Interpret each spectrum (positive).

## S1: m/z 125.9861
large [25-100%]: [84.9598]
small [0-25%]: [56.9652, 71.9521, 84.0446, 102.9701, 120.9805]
Likely calcium adduct ion: CaC3H4NO2+. tR 5.9 min.

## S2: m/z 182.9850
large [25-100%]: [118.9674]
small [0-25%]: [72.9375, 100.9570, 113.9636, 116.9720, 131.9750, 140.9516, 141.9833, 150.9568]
Likely inorganic or metal-containing ion. tR 6.0 min.

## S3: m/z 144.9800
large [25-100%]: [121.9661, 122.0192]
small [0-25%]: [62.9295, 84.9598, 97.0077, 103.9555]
Likely inorganic or metal-containing ion. tR 5.9 min.

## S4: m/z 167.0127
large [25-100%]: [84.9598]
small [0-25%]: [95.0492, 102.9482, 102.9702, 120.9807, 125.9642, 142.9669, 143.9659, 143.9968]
Likely inorganic or metal-containing ion. tR 6.0 min.

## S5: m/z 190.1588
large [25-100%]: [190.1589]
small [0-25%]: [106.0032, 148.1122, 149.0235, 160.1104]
Likely formula C13H19N ([M+H]+, ion C13H20N+). tR 5.9 min.

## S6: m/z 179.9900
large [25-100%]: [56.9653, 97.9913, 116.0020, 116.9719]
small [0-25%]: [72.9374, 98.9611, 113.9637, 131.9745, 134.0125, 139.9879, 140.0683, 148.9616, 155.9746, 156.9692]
Likely inorganic or metal-containing ion. tR 5.9 min.

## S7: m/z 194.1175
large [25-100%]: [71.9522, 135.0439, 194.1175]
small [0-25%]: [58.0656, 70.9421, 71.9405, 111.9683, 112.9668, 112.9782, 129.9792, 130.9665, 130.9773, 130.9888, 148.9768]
Likely formula C11H16NO2 ([M]+, ion C11H16NO2+). tR 6.0 min.

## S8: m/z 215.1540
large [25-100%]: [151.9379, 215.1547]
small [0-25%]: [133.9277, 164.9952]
Likely inorganic or metal-containing ion. This scan alone may not settle the call. tR 6.0 min.

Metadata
Species: Rattus
Instrument: Q Exactive
Preparation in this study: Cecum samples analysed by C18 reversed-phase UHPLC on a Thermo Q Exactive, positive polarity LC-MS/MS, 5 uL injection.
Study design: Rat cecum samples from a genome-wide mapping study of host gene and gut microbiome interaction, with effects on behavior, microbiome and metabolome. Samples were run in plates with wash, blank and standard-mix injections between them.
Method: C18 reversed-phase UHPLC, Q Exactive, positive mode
Material: cecum
Project: SEED - Rat Cecum
Tags: SEED, CMI, rat, cecum
Accession: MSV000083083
